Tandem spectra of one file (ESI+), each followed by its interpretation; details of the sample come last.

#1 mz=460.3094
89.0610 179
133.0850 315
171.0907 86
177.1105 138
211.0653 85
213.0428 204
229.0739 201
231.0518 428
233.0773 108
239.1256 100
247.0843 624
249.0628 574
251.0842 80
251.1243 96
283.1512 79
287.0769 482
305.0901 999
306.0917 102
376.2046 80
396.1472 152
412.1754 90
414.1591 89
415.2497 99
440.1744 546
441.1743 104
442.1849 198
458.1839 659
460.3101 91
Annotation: Tentative composition C20H46NO10+. This scan alone may not settle the call. Much of the strong signal is not assigned to this ion. RT 179 s.

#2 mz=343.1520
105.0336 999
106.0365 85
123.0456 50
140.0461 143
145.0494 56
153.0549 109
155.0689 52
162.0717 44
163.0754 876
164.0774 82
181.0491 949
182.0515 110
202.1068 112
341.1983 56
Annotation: [M+H]+ of C20H22O5; a weak lead is Di(propylene glycol) dibenzoate, CC(COCC(C)OC(=O)c1ccccc1)OC(=O)c1ccccc1 or something close to it. This scan alone may not settle the call. Confidence 0.66. RT 174 s.
Structure candidates for C20H22O5 [M+H]+, most likely first: Di(propylene glycol) dibenzoate, CC(COCC(C)OC(=O)c1ccccc1)OC(=O)c1ccccc1 (0.28); 2-(2-benzoyloxypropoxy)propyl benzoate, CC(COC(=O)c1ccccc1)OCC(C)OC(=O)c1ccccc1 (0.17); 3-(3-benzoyloxypropoxy)propyl benzoate, O=C(OCCCOCCCOC(=O)c1ccccc1)c1ccccc1 (0.09); none of these (0.46)
Peak assignments: 105.0336 C7H5O+; 123.0456 C7H7O2+; 145.0494 C6H9O4+ (C14H14O lost); 153.0549 C8H9O3+ (C12H14O2 lost); 155.0689 C8H11O3+ (C12H12O2 lost); 163.0754 C10H11O2+ (C10H12O3 lost); 181.0491 C9H9O4+ (C11H14O lost)

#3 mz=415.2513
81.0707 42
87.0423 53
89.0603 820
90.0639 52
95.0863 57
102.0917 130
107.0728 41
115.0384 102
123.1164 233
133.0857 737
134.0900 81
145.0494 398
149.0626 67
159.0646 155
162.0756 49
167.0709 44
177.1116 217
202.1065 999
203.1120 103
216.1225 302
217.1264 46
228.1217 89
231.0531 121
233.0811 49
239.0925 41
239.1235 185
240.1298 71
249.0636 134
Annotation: Ion formula C18H39O10+; adduct and structure open. Confidence 0.94. RT 179 s.
Peak assignments: 81.0707 C6H9+; 87.0423 C4H7O2+; 89.0603 C4H9O2+; 95.0863 C7H11+; 115.0384 C5H7O3+; 123.1164 C9H15+; 133.0857 C6H13O3+; 145.0494 C6H9O4+; 159.0646 C7H11O4+; 167.0709 C9H11O3+; 177.1116 C8H17O4+

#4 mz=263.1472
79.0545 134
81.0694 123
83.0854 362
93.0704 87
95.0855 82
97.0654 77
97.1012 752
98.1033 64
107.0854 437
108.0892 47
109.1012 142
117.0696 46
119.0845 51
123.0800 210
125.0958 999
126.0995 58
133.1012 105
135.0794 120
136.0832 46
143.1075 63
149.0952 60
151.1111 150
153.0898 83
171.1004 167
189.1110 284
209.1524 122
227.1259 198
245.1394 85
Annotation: Probably MG 9:1;O2, C12H22O6, as [M+H]+. Confidence 0.75. RT 206 s.
Peak assignments: 79.0545 C6H7+ (C6H16O6 lost); 81.0694 C6H9+ (C6H14O6 lost); 83.0854 C6H11+ (C6H12O6 lost); 93.0704 C7H9+ (C5H14O6 lost); 95.0855 C7H11+ (C5H12O6 lost); 97.0654 C6H9O+ (C6H14O5 lost); 97.1012 C7H13+ (C5H10O6 lost); 107.0854 C8H11+ (C4H12O6 lost); 109.1012 C8H13+ (C4H10O6 lost); 117.0696 C9H9+ (C3H14O6 lost); 119.0845 C9H11+ (C3H12O6 lost); 123.0800 C8H11O+ (C4H12O5 lost); 125.0958 C8H13O+ (C4H10O5 lost); 133.1012 C10H13+ (C2H10O6 lost); 135.0794 C9H11O+ (C3H12O5 lost); 143.1075 C8H15O2+ (C4H8O4 lost); 149.0952 C10H13O+ (C2H10O5 lost); 151.1111 C10H15O+ (C2H8O5 lost); 153.0898 C9H13O2+ (C3H10O4 lost); 171.1004 C9H15O3+ (C3H8O3 lost); 189.1110 C9H17O4+ (C3H6O2 lost); 227.1259 C12H19O4+ (2 H2O lost); 245.1394 C12H21O5+ (H2O lost)

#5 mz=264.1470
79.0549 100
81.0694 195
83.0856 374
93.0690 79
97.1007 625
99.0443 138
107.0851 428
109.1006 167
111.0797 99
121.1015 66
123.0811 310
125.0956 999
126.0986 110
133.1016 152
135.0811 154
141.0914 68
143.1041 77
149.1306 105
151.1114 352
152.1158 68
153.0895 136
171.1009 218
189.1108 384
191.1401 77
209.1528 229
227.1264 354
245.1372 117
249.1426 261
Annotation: Fragments with one fitting formula: 97.1007 C7H13+, 83.0856 C6H11+, 79.0549 C6H7+. RT 205 s.

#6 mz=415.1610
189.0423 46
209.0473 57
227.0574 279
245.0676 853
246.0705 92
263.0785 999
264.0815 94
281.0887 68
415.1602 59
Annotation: Tentative composition C19H27O10+. Possibly formed in the source. Confidence 0.57. RT 211 s.
Peak assignments: 227.0574 C10H11O6+ (C9H16O4 lost); 245.0676 C10H13O7+ (C9H14O3 lost); 263.0785 C10H15O8+ (C9H12O2 lost); 281.0887 C10H17O9+ (C9H10O lost); 415.1602 precursor

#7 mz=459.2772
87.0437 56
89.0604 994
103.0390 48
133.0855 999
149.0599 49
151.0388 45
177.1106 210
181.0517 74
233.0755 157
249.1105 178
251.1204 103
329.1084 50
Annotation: Likely decaethylene glycol, OCCOCCOCCOCCOCCOCCOCCOCCOCCOCCO (C20H42O11, [M+H]+). Likely class: Organooxygen compounds. Confidence 0.88. RT 187 s.
Structure candidates for C20H42O11 [M+H]+, most likely first: decaethylene glycol, OCCOCCOCCOCCOCCOCCOCCOCCOCCOCCO (0.88); none of these (0.12)
Peak assignments: 87.0437 C4H7O2+; 89.0604 C4H9O2+ (*CCOCCO); 103.0390 C4H7O3+; 133.0855 C6H13O3+ (*CCOCCOCCO); 149.0599 C9H9O2+; 151.0388 C8H7O3+; 177.1106 C8H17O4+ (*CCOCCOCCOCCO); 249.1105 C14H17O4+

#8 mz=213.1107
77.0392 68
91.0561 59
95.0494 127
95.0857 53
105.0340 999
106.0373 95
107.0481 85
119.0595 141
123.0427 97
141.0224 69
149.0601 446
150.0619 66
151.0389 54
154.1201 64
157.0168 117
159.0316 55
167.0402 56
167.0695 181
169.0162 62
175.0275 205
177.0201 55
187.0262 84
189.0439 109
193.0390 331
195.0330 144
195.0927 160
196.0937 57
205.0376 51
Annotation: Ion C11H17O4+, likely [M+H]+ of C11H16O4; structure open. This scan alone may not settle the call. Confidence 0.80. RT 179 s.
Structure candidates for C11H16O4 [M+H]+, most likely first: 4-(3-hydroxypropyl)-2,6-dimethoxyphenol, COc1cc(CCCO)cc(OC)c1O (0.10); 2-[2-hydroxyethoxy(phenyl)methoxy]ethanol, OCCOC(OCCO)c1ccccc1 (0.03); none of these (0.87)
Peak assignments: 77.0392 C6H5+ (C5H12O4 lost); 95.0494 C6H7O+ (C5H10O3 lost); 95.0857 C7H11+ (C4H6O4 lost); 105.0340 C7H5O+ (C4H12O3 lost); 107.0481 C7H7O+ (C4H10O3 lost); 123.0427 C7H7O2+ (C4H10O2 lost); 149.0601 C9H9O2+ (C2H8O2 lost); 151.0389 C8H7O3+ (C3H10O lost); 167.0695 C9H11O3+ (C2H6O lost)

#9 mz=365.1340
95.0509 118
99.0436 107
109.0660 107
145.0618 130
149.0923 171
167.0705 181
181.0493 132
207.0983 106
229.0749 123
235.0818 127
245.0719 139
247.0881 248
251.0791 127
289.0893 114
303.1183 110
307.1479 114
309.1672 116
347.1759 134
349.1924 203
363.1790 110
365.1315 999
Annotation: Tentative composition C20H22NaO5+. This scan alone may not settle the call. RT 208 s.

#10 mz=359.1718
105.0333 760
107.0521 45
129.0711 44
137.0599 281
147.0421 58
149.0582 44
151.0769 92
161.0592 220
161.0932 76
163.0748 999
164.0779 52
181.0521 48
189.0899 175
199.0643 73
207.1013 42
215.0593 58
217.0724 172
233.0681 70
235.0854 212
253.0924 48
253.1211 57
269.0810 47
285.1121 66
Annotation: Candidate ion formulas, none certain: C18H23N4O4+ (score 0.31, explains 97%). RT 186 s.

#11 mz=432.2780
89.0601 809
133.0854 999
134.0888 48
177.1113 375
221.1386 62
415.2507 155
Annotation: Likely Nonaethylene glycol, OCCOCCOCCOCCOCCOCCOCCOCCOCCO (C18H38O10, [M+NH4]+). Likely class: Organooxygen compounds. Confidence 0.79. RT 178 s.
Structure candidates for C18H38O10 [M+NH4]+, most likely first: Nonaethylene glycol, OCCOCCOCCOCCOCCOCCOCCOCCOCCO (0.79); none of these (0.21)
Peak assignments: 89.0601 C4H9O2+ (*CCOCCO); 133.0854 C6H13O3+ (*CCOCCOCCO); 177.1113 C8H17O4+ (*CCOCCOCCOCCO); 221.1386 C10H21O5+ (*CCOCCOCCOCCOCCO); 415.2507 C18H39O10+ (NH3 lost)

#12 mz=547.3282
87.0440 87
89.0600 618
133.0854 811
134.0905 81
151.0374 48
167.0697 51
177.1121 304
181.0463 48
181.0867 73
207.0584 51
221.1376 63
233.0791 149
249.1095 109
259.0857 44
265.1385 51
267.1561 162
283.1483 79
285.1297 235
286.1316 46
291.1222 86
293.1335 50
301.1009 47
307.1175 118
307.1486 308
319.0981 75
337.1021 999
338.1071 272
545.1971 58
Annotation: Ion formula C24H51O13+; adduct and structure open. Likely class: Organooxygen compounds. Confidence 0.93. RT 199 s.
Peak assignments: 87.0440 C4H7O2+; 89.0600 C4H9O2+; 133.0854 C6H13O3+; 151.0374 C8H7O3+; 167.0697 C9H11O3+; 177.1121 C8H17O4+; 181.0867 C10H13O3+; 221.1376 C10H21O5+; 233.0791 C13H13O4+; 249.1095 C14H17O4+; 267.1561 C15H23O4+; 283.1483 C22H19+; 291.1222 C16H19O5+

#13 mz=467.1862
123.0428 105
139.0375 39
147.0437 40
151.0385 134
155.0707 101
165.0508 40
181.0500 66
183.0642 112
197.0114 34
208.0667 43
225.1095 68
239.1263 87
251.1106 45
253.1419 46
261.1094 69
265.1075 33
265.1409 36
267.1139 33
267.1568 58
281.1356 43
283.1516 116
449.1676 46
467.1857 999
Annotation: [M+Na]+ of C21H32O10; a weak lead is dihydrophaseic acid 4-O-glucoside, CC(C=CC1(O)C2(C)COC1(C)CC(OC1OC(CO)C(O)C(O)C1O)C2)=CC(=O)O or something close to it. This ion alone may not settle the call. Confidence 0.70. RT 174 s.
Peak assignments: 147.0437 C9H7O2+; 151.0385 C8H7O3+; 155.0707 C8H11O3+; 165.0508 C7H10NaO3+; 181.0500 C9H9O4+; 251.1106 C10H19O7+; 467.1857 precursor

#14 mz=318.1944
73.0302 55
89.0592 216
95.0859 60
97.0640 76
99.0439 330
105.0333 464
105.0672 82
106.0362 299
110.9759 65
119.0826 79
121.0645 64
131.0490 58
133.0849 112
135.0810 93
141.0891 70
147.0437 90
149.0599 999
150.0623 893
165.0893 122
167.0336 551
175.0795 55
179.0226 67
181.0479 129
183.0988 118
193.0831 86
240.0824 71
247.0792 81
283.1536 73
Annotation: Tentative composition C15H28NO6+. This spectrum alone may not be enough to confirm it. Confidence 0.55. RT 208 s.
Peak assignments: 73.0302 C3H5O2+; 89.0592 C4H9O2+; 95.0859 C7H11+; 97.0640 C6H9O+; 99.0439 C5H7O2+; 105.0333 C7H5O+; 121.0645 C8H9O+ (C7H19NO5 lost); 131.0490 C9H7O+ (C6H21NO5 lost); 133.0849 C6H13O3+ (C9H15NO3 lost); 135.0810 C9H11O+ (C6H17NO5 lost); 141.0891 C8H13O2+ (C7H15NO4 lost); 147.0437 C9H7O2+ (C6H21NO4 lost); 149.0599 C9H9O2+ (C6H19NO4 lost); 165.0893 C10H13O2+ (C5H15NO4 lost); 167.0336 C8H7O4+ (C7H21NO2 lost); 283.1536 C15H23O5+ (H2O + NH3 lost)

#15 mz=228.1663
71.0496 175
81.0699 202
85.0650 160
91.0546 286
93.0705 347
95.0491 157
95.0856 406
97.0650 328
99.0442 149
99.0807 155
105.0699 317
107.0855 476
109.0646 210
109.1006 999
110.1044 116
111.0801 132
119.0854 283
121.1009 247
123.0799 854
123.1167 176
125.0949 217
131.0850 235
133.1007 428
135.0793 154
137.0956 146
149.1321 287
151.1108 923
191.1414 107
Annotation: Ion C13H23O3+, likely [M+H]+ of C13H22O3; structure open. The selected precursor is its M+1 isotope peak. Confidence 0.74. RT 204 s.

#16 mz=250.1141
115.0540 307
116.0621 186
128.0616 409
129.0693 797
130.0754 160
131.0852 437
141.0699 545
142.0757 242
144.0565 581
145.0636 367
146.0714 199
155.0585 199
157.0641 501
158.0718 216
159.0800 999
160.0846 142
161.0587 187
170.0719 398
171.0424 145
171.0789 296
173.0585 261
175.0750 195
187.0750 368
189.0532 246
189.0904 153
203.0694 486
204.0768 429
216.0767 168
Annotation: Tentative composition C14H17O4+. The selected precursor is its M+1 isotope peak. Confidence 0.78. RT 196 s.

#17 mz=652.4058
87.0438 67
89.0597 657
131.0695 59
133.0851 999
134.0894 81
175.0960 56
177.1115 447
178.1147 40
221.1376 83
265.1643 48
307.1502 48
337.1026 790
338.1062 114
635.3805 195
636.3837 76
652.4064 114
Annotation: [M+NH4]+ of C28H58O15; best candidate, uncertain: HO-PEG14-OH, OCCOCCOCCOCCOCCOCCOCCOCCOCCOCCOCCOCCOCCOCCO. This scan alone may not settle the call. Confidence 0.53. RT 208 s.
Structure candidates for C28H58O15 [M+NH4]+, most likely first: HO-PEG14-OH, OCCOCCOCCOCCOCCOCCOCCOCCOCCOCCOCCOCCOCCOCCO (0.53); none of these (0.47)
Peak assignments: 87.0438 C4H7O2+; 89.0597 C4H9O2+; 131.0695 C6H11O3+; 133.0851 C6H13O3+; 175.0960 C8H15O4+; 177.1115 C8H17O4+; 221.1376 C10H21O5+; 265.1643 C12H25O6+; 635.3805 C28H59O15+ (NH3 lost); 652.4064 precursor

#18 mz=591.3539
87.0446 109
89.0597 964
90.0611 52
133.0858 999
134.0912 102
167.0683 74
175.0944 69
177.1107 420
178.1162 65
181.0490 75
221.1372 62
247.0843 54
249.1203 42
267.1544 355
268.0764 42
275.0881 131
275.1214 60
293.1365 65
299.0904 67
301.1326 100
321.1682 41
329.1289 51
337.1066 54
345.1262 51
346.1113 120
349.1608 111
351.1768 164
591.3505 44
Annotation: Likely HO-PEG13-OH, OCCOCCOCCOCCOCCOCCOCCOCCOCCOCCOCCOCCOCCO (C26H54O14, [M+H]+). Likely class: Organooxygen compounds. Confidence 0.76. RT 203 s.
Structure candidates for C26H54O14 [M+H]+, most likely first: HO-PEG13-OH, OCCOCCOCCOCCOCCOCCOCCOCCOCCOCCOCCOCCOCCO (0.76); none of these (0.24)
Peak assignments: 87.0446 C4H7O2+; 89.0597 C4H9O2+ (*CCOCCO); 133.0858 C6H13O3+ (*CCOCCOCCO); 167.0683 C9H11O3+; 175.0944 C8H15O4+; 177.1107 C8H17O4+ (*CCOCCOCCOCCO); 181.0490 C9H9O4+; 221.1372 C10H21O5+ (*CCOCCOCCOCCOCCO); 293.1365 C16H21O5+; 321.1682 C18H25O5+

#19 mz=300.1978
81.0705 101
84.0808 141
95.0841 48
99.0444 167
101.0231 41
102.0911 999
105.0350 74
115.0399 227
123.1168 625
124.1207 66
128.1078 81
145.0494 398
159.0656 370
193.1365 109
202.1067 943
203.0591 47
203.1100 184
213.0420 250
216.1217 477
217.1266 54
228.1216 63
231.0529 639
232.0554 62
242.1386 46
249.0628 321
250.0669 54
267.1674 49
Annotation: Fragments with one fitting formula: 84.0808 C5H10N+, 81.0705 C6H9+. RT 179 s.

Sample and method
Organism: Homo sapiens
Acquired on: maXis
Preparation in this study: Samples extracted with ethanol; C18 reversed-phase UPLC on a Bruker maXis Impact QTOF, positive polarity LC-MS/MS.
Sample: clinical group: healthy late preterm infant; material: oral cavity swab; method: C18 RP-UPLC maXis Impact positive mode
Accession: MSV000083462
